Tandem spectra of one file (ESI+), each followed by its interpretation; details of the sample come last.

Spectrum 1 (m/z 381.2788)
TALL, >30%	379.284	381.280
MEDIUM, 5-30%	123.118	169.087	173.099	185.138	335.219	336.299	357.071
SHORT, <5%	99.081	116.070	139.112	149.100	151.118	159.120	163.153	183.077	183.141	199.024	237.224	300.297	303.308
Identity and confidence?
Tentative composition C24H38NaO2+. Another ion of the same compound would help confirm this. Elutes at 697 s.

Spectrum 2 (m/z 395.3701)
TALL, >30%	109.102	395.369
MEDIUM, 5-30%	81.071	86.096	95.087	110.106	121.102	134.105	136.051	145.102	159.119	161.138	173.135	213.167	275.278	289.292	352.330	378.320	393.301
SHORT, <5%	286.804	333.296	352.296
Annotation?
Low-mass fragments fit 95.087 C7H11+, 86.096 C5H12N+, 81.071 C6H9+. Elutes at 694 s.

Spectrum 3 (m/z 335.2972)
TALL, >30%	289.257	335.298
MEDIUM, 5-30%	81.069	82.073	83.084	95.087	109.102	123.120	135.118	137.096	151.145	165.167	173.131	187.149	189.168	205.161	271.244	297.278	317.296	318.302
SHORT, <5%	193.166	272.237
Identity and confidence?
Composition C22H39O2+; not identified further. Elutes at 714 s.

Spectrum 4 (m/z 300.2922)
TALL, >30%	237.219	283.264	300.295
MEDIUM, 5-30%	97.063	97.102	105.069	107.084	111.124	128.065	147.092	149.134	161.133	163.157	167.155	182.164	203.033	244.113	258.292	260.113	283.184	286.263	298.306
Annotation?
Tentative composition C18H38NO2+. Elutes at 697 s.

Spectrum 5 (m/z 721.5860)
TALL, >30%	184.075 [C5H15NO4P+]
MEDIUM, 5-30%	719.540	721.586 [C39H82N2O7P+ (precursor)]
SHORT, <5%	125.004	185.078	186.082	685.433	718.510
Annotation?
C39H82N2O7P+; most likely C39H81N2O7P as [M+H]+. No structure assigned. (p = 0.83). Elutes at 710 s.

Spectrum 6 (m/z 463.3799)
TALL, >30%	463.380 [C29H51O4+ (precursor)]
MEDIUM, 5-30%	139.077 [C8H11O2+]	445.369 [C29H49O3+ (loss of H2O)]	446.371
SHORT, <5%	109.068	123.082 [C8H11O+]	125.060 [C7H9O2+]	127.077 [C7H11O2+]	140.082	151.078 [C9H11O2+]	167.071 [C9H11O3+]	177.092 [C11H13O2+]	221.153	263.205 [C17H27O2+]	319.306	347.330 [C24H43O+ (loss of C5H8O3)]	348.337	373.315 [C25H41O2+ (loss of C4H10O2)]	399.370	403.363 [C27H47O2+ (loss of C2H4O2)]	417.373 [C28H49O2+ (loss of CH2O2)]	418.371
What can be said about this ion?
C29H51O4+; most likely C29H50O4 as [M+H]+. No structure assigned. (p = 0.85). Elutes at 711 s.
Possible structures for C29H50O4 [M+H]+ (probability): 0.15 Alpha-Tocospiro A, CC(=O)C1(O)C(C)=C(C)C(=O)C12CCC(C)(CCCC(C)CCCC(C)CCCC(C)C)O2; 0.09 CC(=O)C12OC(C)(CCCC(C)CCCC(C)CCCC(C)C)CCC1(O)C(=O)C(C)=C2C; 0.05 CC1=C(CCC(C)(O)CCCC(C)CCCC(C)CCCC(C)C)C(=O)C2(C)OC2(C)C1=O; 0.04 CC1=C(C)C(=O)C2(C)OC(C)(CCCC(C)CCCC(C)CCCC(C)C)CCC2(O)C1=O; 0.04 CC1=C(C)C(=O)C2(CCC(C)(O)CCCC(C)CCCC(C)CCCC(C)C)OC2(C)C1=O; 0.63 none of these

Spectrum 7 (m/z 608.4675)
TALL, >30%	184.076	608.466 [C32H67NO7P+ (precursor)]
MEDIUM, 5-30%	104.110	425.407	571.474	587.512	588.509	592.396	605.440	605.512
SHORT, <5%	95.084	104.097	124.999	185.072	249.185 [C16H25O2+]	325.274 [C20H37O3+]	382.074	419.388	426.403	505.372	593.400	606.463
Which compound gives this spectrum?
Probably PC O-24:0, C32H66NO7P, as [M+H]+. (p = 0.75). Elutes at 704 s.

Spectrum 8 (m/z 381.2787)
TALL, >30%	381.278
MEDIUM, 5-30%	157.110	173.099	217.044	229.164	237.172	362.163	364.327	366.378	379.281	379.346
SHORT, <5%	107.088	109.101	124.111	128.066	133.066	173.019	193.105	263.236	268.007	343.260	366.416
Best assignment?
Tentative composition C24H38NaO2+. Another ion of the same compound would help confirm this. Elutes at 699 s.

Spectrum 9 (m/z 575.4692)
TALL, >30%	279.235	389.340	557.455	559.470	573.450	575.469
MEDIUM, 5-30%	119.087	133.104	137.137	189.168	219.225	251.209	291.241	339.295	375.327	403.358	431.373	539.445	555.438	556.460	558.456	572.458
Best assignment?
Tentative composition C36H63O5+. This scan alone may not settle the call. Elutes at 694 s.

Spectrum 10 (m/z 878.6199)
TALL, >30%	264.272 [C18H34N+]	265.277	536.506 [C34H66NO3+]	537.506	860.610 [C46H86NO13+ (loss of H2O)]
MEDIUM, 5-30%	247.244 [C18H31+]	252.269 [C17H34N+]	272.260 [C16H34NO2+]	282.281 [C18H36NO+]	506.490	518.493 [C34H64NO2+]	519.500	520.508	538.509	554.514 [C34H68NO4+]	555.516	556.528	861.613	862.628	878.614
SHORT, <5%	490.491	698.570
Best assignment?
A weak lead: Hex2Cer 34:1;O3, C46H87NO14, [M+H]+. (p = 0.88). Elutes at 712 s.

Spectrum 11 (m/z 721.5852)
TALL, >30%	184.076	721.584 [C39H82N2O7P+ (precursor)]
MEDIUM, 5-30%	125.001 [C2H6O4P+]	719.544
SHORT, <5%	185.079	718.526
Identity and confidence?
C39H82N2O7P+; most likely C39H81N2O7P as [M+H]+. No structure assigned. This scan alone may not settle the call. (p = 0.77). Elutes at 712 s.

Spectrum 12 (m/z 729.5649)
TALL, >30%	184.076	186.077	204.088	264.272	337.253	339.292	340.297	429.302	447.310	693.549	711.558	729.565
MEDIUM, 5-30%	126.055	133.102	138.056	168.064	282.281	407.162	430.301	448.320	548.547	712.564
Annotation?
Formula candidates: C40H77N2O9+ (score 0.37, explains 93%). Precursor loses H2O to 711.558, 2 H2O to 693.549. Elutes at 703 s.

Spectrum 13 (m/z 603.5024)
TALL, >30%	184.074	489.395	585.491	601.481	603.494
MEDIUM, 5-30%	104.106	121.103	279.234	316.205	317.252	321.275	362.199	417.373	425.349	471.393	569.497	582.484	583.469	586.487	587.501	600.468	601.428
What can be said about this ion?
Precursor loses H2O to 585.491. Low-mass fragments fit 121.103 C9H13+. Elutes at 695 s.

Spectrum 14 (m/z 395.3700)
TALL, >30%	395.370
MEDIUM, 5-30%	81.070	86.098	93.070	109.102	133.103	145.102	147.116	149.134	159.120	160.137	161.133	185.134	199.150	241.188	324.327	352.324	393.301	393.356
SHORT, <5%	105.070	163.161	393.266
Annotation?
Low-mass fragments fit 149.134 C11H17+, 133.103 C10H13+, 109.102 C8H13+, 86.098 C5H12N+. Elutes at 697 s.

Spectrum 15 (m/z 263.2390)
TALL, >30%	263.240 [C18H31O+ (precursor)]
MEDIUM, 5-30%	81.075	95.086 [C7H11+ (loss of C11H20O)]	96.087	97.061	109.104	119.082	123.117 [C9H15+ (loss of C9H16O)]	137.134 [C10H17+ (loss of C8H14O)]	139.157	141.115	149.135	163.151	179.187	190.174	219.213 [C16H27+ (loss of C2H4O)]	245.228 [C18H29+ (loss of H2O)]	246.235
SHORT, <5%	121.101 [C9H13+ (loss of C9H18O)]	122.107	161.129	165.128 [C11H17O+ (loss of C7H14)]
Identity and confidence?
Composition C18H31O+; not identified further. This scan alone may not settle the call. (p = 0.91). Elutes at 700 s.

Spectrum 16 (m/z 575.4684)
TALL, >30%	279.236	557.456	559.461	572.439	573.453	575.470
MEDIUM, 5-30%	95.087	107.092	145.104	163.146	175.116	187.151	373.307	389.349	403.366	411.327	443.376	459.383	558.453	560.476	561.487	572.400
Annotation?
Tentative composition C36H63O5+. This scan alone may not settle the call. Elutes at 697 s.

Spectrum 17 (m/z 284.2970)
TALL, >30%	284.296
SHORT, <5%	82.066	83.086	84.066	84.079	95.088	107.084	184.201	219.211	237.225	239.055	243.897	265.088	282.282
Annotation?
Tentative composition C18H38NO+. Elutes at 714 s.

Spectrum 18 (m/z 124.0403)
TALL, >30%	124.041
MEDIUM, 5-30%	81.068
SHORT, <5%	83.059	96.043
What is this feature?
Tentative composition C6H6NO2+. Elutes at 709 s.

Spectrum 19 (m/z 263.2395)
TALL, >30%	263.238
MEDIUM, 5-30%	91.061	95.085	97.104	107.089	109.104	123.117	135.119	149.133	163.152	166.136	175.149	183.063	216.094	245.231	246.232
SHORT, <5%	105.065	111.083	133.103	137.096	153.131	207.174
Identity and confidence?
Composition C18H31O+; not identified further. May be an in-source fragment. Elutes at 699 s.

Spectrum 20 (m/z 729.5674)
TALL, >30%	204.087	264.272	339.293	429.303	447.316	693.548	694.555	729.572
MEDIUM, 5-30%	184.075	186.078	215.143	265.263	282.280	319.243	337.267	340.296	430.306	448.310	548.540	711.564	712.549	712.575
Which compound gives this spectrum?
Precursor loses 2 H2O to 693.548. Elutes at 702 s.

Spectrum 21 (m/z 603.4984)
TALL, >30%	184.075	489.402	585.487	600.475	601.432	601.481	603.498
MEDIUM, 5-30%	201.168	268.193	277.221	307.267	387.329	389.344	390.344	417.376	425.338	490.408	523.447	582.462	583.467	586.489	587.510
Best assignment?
Precursor loses H2O to 585.487. Elutes at 696 s.

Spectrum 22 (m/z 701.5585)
TALL, >30%	184.075 [C5H15NO4P+]	701.557 [C39H78N2O6P+ (precursor)]
MEDIUM, 5-30%	185.082
SHORT, <5%	124.998	699.530
Annotation?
C39H78N2O6P+; most likely C39H77N2O6P as [M+H]+. No structure assigned. Likely class: Sphingolipids. (p = 0.86). Elutes at 703 s.

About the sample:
Sample origin: Mus musculus
Acquired on: maXis
Preparation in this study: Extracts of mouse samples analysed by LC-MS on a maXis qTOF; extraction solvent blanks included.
Model: MUP-uPA
Genotype: Cd8a knockout
Dataset: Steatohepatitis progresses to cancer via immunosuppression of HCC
